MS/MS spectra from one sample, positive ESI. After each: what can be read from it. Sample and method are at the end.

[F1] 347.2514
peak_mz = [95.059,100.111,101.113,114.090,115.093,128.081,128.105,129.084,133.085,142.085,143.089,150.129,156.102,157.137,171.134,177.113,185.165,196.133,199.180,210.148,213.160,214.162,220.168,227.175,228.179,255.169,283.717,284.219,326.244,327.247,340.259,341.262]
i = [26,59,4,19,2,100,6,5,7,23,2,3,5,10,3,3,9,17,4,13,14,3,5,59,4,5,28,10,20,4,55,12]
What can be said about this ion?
Fragments with one fitting formula: 100.111 C6H14N+. Tentative formulas, best first: C17H35N2O5+, score 0.10. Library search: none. RT 5.3 min.

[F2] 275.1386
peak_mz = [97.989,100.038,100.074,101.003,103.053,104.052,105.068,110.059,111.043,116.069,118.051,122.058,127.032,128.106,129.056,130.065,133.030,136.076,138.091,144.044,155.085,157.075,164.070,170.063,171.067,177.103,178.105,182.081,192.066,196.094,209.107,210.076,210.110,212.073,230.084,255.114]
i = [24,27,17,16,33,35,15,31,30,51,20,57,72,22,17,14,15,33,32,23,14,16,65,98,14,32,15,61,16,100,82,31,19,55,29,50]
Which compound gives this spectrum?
Fragments with one fitting formula: 116.069 C5H10NO2+. Tentative formulas, best first: C12H23N2O3S+, score 0.10. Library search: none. RT 4.0 min.

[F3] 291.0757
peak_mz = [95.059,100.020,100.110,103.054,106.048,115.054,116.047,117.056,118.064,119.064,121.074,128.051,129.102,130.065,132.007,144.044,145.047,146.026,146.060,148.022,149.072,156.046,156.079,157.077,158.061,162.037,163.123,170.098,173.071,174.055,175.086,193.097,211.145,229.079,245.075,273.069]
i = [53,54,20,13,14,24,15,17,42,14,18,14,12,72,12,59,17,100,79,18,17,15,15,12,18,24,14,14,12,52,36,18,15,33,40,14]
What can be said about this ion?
Precursor loses H3PO4 to 193.097. Fragments with one fitting formula: 106.048 C3H8NO3+, 100.110 C6H14N+. Tentative formulas, best first: C14H15N2O3S+, score 0.20. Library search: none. RT 4.3 min.

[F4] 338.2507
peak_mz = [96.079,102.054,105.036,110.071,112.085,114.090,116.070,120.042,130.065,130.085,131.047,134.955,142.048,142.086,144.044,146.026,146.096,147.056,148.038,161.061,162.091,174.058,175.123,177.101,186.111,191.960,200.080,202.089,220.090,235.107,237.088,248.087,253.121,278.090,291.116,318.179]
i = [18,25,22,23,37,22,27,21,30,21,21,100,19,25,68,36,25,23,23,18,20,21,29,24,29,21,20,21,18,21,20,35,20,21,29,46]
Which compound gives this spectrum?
Fragments with one fitting formula: 116.070 C5H10NO2+, 102.054 C4H8NO2+. No formula scored well. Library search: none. RT 4.4 min.

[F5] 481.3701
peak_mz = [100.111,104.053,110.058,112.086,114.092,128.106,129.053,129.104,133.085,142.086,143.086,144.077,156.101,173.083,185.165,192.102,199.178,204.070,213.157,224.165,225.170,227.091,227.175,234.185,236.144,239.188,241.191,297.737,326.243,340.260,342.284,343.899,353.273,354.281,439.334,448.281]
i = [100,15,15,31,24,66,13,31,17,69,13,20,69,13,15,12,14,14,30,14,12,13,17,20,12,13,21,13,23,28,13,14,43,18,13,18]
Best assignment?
Fragments with one fitting formula: 114.092 C6H12NO+, 100.111 C6H14N+. No formula scored well. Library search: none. RT 5.7 min.

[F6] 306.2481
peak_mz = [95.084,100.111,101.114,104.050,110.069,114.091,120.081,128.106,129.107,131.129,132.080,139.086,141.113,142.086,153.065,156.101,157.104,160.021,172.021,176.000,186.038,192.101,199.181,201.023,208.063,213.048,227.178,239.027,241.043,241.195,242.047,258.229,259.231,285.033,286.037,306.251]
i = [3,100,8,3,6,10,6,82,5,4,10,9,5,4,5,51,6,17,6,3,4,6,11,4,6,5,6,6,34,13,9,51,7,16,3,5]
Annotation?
Fragments with one fitting formula: 100.111 C6H14N+. No formula scored well. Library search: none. RT 5.5 min.

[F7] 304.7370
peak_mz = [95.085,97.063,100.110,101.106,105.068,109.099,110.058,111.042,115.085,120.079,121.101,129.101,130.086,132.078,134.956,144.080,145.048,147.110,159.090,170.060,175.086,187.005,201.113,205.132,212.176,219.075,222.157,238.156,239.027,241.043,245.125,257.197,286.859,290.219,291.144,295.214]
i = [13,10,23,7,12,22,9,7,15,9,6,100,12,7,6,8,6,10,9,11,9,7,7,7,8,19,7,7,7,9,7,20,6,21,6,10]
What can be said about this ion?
Fragments with one fitting formula: 101.106 C5H13N2+, 100.110 C6H14N+. No formula scored well. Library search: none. RT 6.0 min.

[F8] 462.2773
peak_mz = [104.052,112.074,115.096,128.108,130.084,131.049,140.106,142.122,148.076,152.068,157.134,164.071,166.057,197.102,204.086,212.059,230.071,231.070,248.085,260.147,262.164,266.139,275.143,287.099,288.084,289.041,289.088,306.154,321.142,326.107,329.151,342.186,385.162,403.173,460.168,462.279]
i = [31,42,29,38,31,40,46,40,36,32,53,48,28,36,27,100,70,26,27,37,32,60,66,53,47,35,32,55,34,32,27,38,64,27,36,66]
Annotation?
Fragments with one fitting formula: 157.134 C8H17N2O+, 128.108 C7H14NO+. No formula scored well. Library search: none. RT 4.1 min.

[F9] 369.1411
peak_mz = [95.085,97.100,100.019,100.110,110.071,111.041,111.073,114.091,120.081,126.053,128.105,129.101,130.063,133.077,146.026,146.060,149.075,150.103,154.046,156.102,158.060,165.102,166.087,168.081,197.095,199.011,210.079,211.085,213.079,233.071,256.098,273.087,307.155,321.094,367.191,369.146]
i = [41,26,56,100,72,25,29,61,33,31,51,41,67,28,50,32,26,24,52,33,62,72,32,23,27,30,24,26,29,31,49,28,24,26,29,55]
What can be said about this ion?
Fragments with one fitting formula: 100.110 C6H14N+, 97.100 C7H13+. No formula scored well. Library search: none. RT 5.0 min.

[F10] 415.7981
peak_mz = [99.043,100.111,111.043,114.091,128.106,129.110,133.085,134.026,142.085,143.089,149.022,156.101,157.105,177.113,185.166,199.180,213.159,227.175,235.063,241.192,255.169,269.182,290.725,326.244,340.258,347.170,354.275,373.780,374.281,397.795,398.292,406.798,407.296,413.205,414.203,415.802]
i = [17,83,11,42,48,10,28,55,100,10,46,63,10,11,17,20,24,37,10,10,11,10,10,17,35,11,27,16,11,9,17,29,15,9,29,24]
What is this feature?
Fragments with one fitting formula: 100.111 C6H14N+. No formula scored well. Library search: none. RT 5.5 min.

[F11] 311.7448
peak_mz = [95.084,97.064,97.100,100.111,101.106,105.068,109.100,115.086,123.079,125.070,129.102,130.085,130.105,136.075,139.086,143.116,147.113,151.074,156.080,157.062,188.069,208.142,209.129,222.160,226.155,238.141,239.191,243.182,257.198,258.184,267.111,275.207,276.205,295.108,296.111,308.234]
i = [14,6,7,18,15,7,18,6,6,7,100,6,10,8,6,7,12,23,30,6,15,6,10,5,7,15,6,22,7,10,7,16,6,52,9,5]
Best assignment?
Fragments with one fitting formula: 101.106 C5H13N2+, 100.111 C6H14N+, 97.100 C7H13+. No formula scored well. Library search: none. RT 6.2 min.

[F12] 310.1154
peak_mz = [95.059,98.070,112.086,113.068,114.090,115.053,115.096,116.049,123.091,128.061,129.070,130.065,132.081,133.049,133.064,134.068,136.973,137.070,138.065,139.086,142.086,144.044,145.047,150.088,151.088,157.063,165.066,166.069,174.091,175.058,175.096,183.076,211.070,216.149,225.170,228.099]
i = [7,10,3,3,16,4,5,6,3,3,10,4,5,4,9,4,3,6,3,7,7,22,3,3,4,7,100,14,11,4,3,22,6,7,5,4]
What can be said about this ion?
Tentative formulas, best first: C17H16N3O3+, score 0.35. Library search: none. RT 4.4 min.

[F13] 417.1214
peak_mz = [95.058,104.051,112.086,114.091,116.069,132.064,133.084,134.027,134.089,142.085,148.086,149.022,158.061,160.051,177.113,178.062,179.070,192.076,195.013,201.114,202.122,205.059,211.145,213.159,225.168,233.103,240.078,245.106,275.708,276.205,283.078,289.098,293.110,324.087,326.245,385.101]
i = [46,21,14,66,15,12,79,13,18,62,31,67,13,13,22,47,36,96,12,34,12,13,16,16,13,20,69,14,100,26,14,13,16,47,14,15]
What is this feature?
Fragments with one fitting formula: 132.064 C5H10NO3+, 116.069 C5H10NO2+. No formula scored well. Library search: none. RT 4.4 min.

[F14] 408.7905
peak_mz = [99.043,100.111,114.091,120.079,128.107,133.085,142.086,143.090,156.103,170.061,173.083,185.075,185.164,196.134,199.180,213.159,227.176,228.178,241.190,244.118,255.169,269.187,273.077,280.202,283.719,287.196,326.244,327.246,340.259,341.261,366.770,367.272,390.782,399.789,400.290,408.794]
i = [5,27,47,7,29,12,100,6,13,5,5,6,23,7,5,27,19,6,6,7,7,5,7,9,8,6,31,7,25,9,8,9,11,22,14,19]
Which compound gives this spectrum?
Precursor loses H2O to 390.782. Fragments with one fitting formula: 156.103 C8H14NO2+, 100.111 C6H14N+. No formula scored well. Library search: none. RT 5.3 min.

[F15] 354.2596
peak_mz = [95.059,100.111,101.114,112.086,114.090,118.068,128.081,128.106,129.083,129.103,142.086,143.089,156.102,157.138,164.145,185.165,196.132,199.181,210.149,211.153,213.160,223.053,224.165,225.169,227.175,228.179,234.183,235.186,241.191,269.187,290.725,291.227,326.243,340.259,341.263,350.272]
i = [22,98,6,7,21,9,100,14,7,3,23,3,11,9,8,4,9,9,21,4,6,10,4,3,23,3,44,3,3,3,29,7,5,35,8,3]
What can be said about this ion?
Fragments with one fitting formula: 100.111 C6H14N+. Tentative formulas, best first: C20H36NO4+, score 0.22. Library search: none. RT 5.5 min.

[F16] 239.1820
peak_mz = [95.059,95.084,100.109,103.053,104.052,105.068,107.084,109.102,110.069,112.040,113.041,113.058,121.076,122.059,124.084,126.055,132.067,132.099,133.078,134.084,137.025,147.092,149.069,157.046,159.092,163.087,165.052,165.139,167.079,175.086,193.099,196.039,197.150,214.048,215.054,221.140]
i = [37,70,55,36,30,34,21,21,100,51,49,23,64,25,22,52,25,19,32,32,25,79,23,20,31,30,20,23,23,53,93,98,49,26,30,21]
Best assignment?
Fragments with one fitting formula: 109.102 C8H13+. No formula scored well. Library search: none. RT 5.6 min.

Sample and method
Organism or sample type: Photorhabdus or Xenorhabdus
Instrument: impact
Preparation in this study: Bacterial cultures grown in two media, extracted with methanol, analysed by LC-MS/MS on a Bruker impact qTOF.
Material: bacterial culture extract
Method: Bruker impact qTOF LC-MS/MS
Extract: methanol
Data set: PhotoXeno Thai screen
